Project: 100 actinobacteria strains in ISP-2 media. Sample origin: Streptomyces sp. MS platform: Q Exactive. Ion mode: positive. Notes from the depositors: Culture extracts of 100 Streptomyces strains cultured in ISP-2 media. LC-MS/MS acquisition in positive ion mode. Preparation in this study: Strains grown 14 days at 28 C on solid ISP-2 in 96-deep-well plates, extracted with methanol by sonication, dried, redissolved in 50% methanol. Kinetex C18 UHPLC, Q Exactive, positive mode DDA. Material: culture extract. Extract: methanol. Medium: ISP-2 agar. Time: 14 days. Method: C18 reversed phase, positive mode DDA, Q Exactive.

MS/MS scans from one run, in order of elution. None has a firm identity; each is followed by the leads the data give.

MsmsSpectrum(spectrum=1, precursor=720.5172, rt_sec=485, z="1+", mz_values=np.array([109.101, 111.117, 121.101, 123.117, 135.117, 137.132, 233.226, 251.237, 311.257, 325.273, 329.268, 565.482, 566.485, 578.523, 579.497, 580.501]), intensity_values=np.array([43, 30, 46, 23, 47, 23, 38, 108, 22, 123, 44, 106, 25, 64, 1000, 227]), ion=["C8H13+", "", "C9H13+", "", "C10H15+", "", "", "C17H31O+", "", "C20H37O3+", "C19H37O4+", "C35H65O5+", "", "", "C36H67O5+", ""])
Interpretation: Ion formula probably C38H75NO9P+. Likely class: Glycerophospholipids. Estimated probability 0.89.

MsmsSpectrum(spectrum=2, precursor=720.5158, rt_sec=491, z="1+", mz_values=np.array([109.101, 111.117, 121.101, 123.041, 123.080, 123.117, 135.117, 149.132, 233.226, 237.221, 251.237, 294.279, 311.257, 325.273, 329.268, 565.482, 566.485, 578.523, 579.497, 580.501]), intensity_values=np.array([42, 21, 39, 24, 24, 25, 49, 33, 37, 25, 122, 22, 32, 127, 61, 119, 28, 70, 1000, 300]), ion=["C8H13+", "", "", "", "", "", "C10H15+", "", "", "", "C17H31O+", "", "", "C20H37O3+", "C19H37O4+", "C35H65O5+", "", "", "C36H67O5+", ""])
Interpretation: Ion formula probably C38H75NO9P+. Estimated probability 0.58.

MsmsSpectrum(spectrum=3, precursor=282.2788, rt_sec=493, z="1+", mz_values=np.array([100.076, 107.085, 109.101, 111.080, 111.117, 114.091, 121.101, 123.080, 123.117, 125.096, 125.132, 128.107, 135.117, 137.132, 139.112, 142.123, 149.132, 151.148, 153.127, 156.138, 163.148, 165.164, 170.154, 177.164, 191.179, 247.242, 265.252, 282.279]), intensity_values=np.array([109, 101, 211, 157, 203, 191, 183, 86, 101, 96, 58, 127, 344, 59, 96, 90, 271, 62, 54, 60, 135, 72, 59, 96, 79, 527, 392, 1000]), ion=["C5H10NO+", "C8H11+", "C8H13+", "C7H11O+", "C8H15+", "C6H12NO+", "C9H13+", "C8H11O+", "C9H15+", "C8H13O+", "C9H17+", "C7H14NO+", "C10H15+", "C10H17+", "C9H15O+", "C8H16NO+", "C11H17+", "C11H19+", "C10H17O+", "C9H18NO+", "", "C12H21+", "C10H20NO+", "", "", "C18H31+ (loss of H2O + NH3)", "C18H33O+ (loss of NH3)", "precursor"])
Interpretation: Tentatively the lipid FA 18:1 amide (C18H35NO, [M+H]+). Estimated probability 0.52.

MsmsSpectrum(spectrum=4, precursor=720.5153, rt_sec=496, z="1+", mz_values=np.array([109.101, 111.117, 121.101, 123.080, 123.117, 135.117, 137.132, 149.132, 155.010, 233.226, 251.237, 311.257, 325.273, 329.268, 565.481, 566.486, 578.522, 579.497, 580.501]), intensity_values=np.array([42, 25, 57, 23, 24, 34, 23, 21, 24, 35, 86, 26, 100, 49, 104, 25, 67, 1000, 280]), ion=["C8H13+", "", "C9H13+", "", "", "", "", "", "", "", "C17H31O+", "", "C20H37O3+", "C19H37O4+", "C35H65O5+", "", "", "C36H67O5+", ""])
Interpretation: Ion formula probably C38H75NO9P+. Estimated probability 0.58.

MsmsSpectrum(spectrum=5, precursor=338.3412, rt_sec=496, z="1+", mz_values=np.array([100.075, 107.085, 109.101, 111.080, 111.117, 114.091, 121.101, 123.041, 123.080, 123.117, 125.096, 125.132, 128.107, 135.117, 137.057, 139.111, 142.122, 149.132, 163.148, 177.164, 191.179, 209.078, 223.094, 297.132, 303.304, 321.279, 321.315, 338.342]), intensity_values=np.array([156, 150, 486, 208, 292, 214, 228, 178, 185, 299, 197, 153, 202, 390, 122, 166, 164, 359, 225, 121, 142, 512, 200, 122, 568, 121, 720, 1000]), ion=["C5H10NO+", "C8H11+", "C8H13+", "C7H11O+", "C8H15+", "C6H12NO+", "C9H13+", "", "C8H11O+", "C9H15+", "C8H13O+", "C9H17+", "C7H14NO+", "C10H15+", "", "C9H15O+", "C8H16NO+", "C11H17+", "C12H19+", "C13H21+", "", "", "", "", "C22H39+ (loss of H2O + NH3)", "", "C22H41O+ (loss of NH3)", "precursor"])
Interpretation: Tentatively the lipid FA 22:1 amide (C22H43NO, [M+H]+). Estimated probability 0.59.

MsmsSpectrum(spectrum=6, precursor=663.4522, rt_sec=501, z="1+", mz_values=np.array([113.059, 123.042, 123.080, 193.083, 197.078, 209.078, 439.203, 495.266, 496.269, 523.470, 551.328, 552.330, 607.389, 608.392, 663.462]), intensity_values=np.array([22, 94, 47, 28, 36, 26, 140, 1000, 163, 60, 625, 78, 126, 39, 38]), ion=["", "", "C8H11O+", "", "", "", "C26H32O4P+", "C30H40O4P+", "", "", "C34H48O4P+", "", "C38H56O4P+ (loss of C4H8)", "", "precursor"])
Interpretation: Likely Tris(2,4-di-tert-butylphenyl)phosphate, CC(C)(C)c1ccc(OP(=O)(Oc2ccc(C(C)(C)C)cc2C(C)(C)C)Oc2ccc(C(C)(C)C)cc2C(C)(C)C)c(C(C)(C)C)c1 (C42H63O4P, [M+H]+). Estimated probability 0.81.
Candidates for C42H63O4P [M+H]+, with the chance of each: 81% Tris(2,4-di-tert-butylphenyl)phosphate, CC(C)(C)c1ccc(OP(=O)(Oc2ccc(C(C)(C)C)cc2C(C)(C)C)Oc2ccc(C(C)(C)C)cc2C(C)(C)C)c(C(C)(C)C)c1; 19% none of these

MsmsSpectrum(spectrum=7, precursor=338.3414, rt_sec=502, z="1+", mz_values=np.array([100.076, 107.085, 109.101, 111.080, 111.117, 114.091, 121.101, 123.042, 123.080, 123.117, 125.132, 128.107, 135.117, 137.057, 137.132, 139.112, 149.132, 151.148, 163.148, 177.164, 184.169, 191.179, 209.078, 223.094, 297.132, 303.304, 321.315, 338.342]), intensity_values=np.array([161, 146, 468, 186, 333, 147, 322, 146, 122, 308, 137, 141, 379, 141, 117, 136, 367, 110, 190, 109, 101, 103, 406, 140, 177, 495, 531, 1000]), ion=["C5H10NO+", "C8H11+", "C8H13+", "C7H11O+", "C8H15+", "C6H12NO+", "C9H13+", "", "C8H11O+", "C9H15+", "C9H17+", "C7H14NO+", "C10H15+", "", "C10H17+", "C9H15O+", "C11H17+", "C11H19+", "C12H19+", "C13H21+", "C11H22NO+", "", "", "", "", "C22H39+ (loss of H2O + NH3)", "C22H41O+ (loss of NH3)", "precursor"])
Interpretation: Tentatively the lipid FA 22:1 amide (C22H43NO, [M+H]+). Estimated probability 0.59.

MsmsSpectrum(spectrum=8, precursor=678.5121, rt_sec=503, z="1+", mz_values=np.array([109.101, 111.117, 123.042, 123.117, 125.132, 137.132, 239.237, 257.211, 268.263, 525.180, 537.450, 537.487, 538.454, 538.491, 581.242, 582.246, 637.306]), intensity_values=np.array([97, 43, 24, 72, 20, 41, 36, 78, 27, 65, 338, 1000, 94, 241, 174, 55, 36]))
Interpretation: Low-mass fragments fit 123.117 C9H15+, 109.101 C8H13+.

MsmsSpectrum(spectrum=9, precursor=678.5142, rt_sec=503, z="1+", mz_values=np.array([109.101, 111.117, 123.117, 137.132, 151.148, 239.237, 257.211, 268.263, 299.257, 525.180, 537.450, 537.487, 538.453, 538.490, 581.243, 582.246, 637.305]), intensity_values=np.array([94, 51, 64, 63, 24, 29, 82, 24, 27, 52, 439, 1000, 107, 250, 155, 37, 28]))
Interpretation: Low-mass fragments fit 137.132 C10H17+, 123.117 C9H15+, 111.117 C8H15+, 109.101 C8H13+.

MsmsSpectrum(spectrum=10, precursor=720.5141, rt_sec=508, z="1+", mz_values=np.array([107.085, 109.101, 111.117, 121.101, 123.042, 123.080, 123.117, 135.117, 155.010, 163.148, 233.226, 251.237, 325.274, 328.157, 329.269, 564.504, 565.482, 578.521, 579.497, 580.501, 580.540]), intensity_values=np.array([35, 59, 28, 52, 22, 31, 37, 51, 22, 30, 45, 88, 116, 21, 41, 30, 61, 63, 1000, 244, 30]), ion=["", "C8H13+", "", "C9H13+", "", "", "", "C10H15+", "", "", "C17H29+", "C17H31O+", "C20H37O3+", "", "C19H37O4+", "", "C35H65O5+", "", "C36H67O5+", "", ""])
Interpretation: Ion formula probably C38H75NO9P+. Estimated probability 0.58.

MsmsSpectrum(spectrum=11, precursor=385.1830, rt_sec=610, z="1+", mz_values=np.array([121.062, 123.042, 124.045, 125.021, 137.057, 138.065, 164.081, 165.052, 179.068, 179.104, 181.083, 183.063, 183.187, 195.099, 197.078, 209.078, 237.109, 255.120, 256.123, 311.146, 360.716, 385.183]), intensity_values=np.array([89, 533, 69, 181, 673, 76, 108, 87, 70, 145, 205, 207, 61, 70, 191, 70, 101, 1000, 66, 124, 66, 590]), ion=["C6H10NaO+", "C5H8NaO2+", "", "C4H6NaO3+", "C6H10NaO2+", "", "", "C7H10NaO3+", "C8H12NaO3+", "C9H16NaO2+", "C8H14NaO3+", "C7H12NaO4+", "", "C9H16NaO3+", "C8H14NaO4+", "C9H14NaO4+", "C11H18NaO4+", "C11H20NaO5+", "", "C14H24NaO6+ (loss of C3H6O2)", "", "precursor"])
Interpretation: Ion formula probably C17H30NaO8+. Estimated probability 0.60.

MsmsSpectrum(spectrum=12, precursor=756.5106, rt_sec=645, z="1+", mz_values=np.array([120.966, 123.042, 164.008, 331.260, 332.264, 345.276, 346.279, 427.222, 441.238, 442.241, 449.226, 579.497, 580.501, 593.513, 593.552, 594.513, 601.480, 602.484, 614.519, 615.495, 615.534, 616.496, 633.504, 699.457, 700.460, 713.471, 714.475, 756.513]), intensity_values=np.array([291, 32, 440, 247, 32, 300, 46, 144, 202, 37, 45, 151, 36, 174, 104, 69, 416, 113, 29, 608, 116, 169, 73, 722, 195, 1000, 260, 161]), ion=["", "", "C2H8NNaO4P+", "C20H36NaO2+", "", "C21H38NaO2+", "", "C20H37NaO6P+", "C21H39NaO6P+", "", "C19H39NaO8P+", "", "", "", "C38H73O4+", "", "", "", "", "C37H68NaO5+", "C38H72NaO4+", "", "C37H70NaO6+", "C36H69NaO9P+ (loss of C3H7N)", "", "C37H71NaO9P+ (loss of C2H5N)", "", "precursor"])
Interpretation: Tentatively the lipid PE 34:1;O (C39H76NO9P, [M+Na]+). This scan alone may not settle the call. Estimated probability 0.68.

MsmsSpectrum(spectrum=13, precursor=720.5146, rt_sec=645, z="1+", mz_values=np.array([109.101, 111.117, 121.101, 123.117, 135.117, 226.951, 233.226, 251.237, 325.273, 329.268, 578.522, 579.497, 579.533, 580.501, 580.538]), intensity_values=np.array([33, 29, 34, 22, 35, 39, 39, 89, 107, 42, 51, 1000, 68, 246, 21]), ion=["", "", "", "", "", "", "", "C17H31O+", "C20H37O3+", "C19H37O4+", "", "C36H67O5+", "C37H71O4+", "", ""])
Interpretation: Ion formula probably C38H75NO9P+. Estimated probability 0.58.
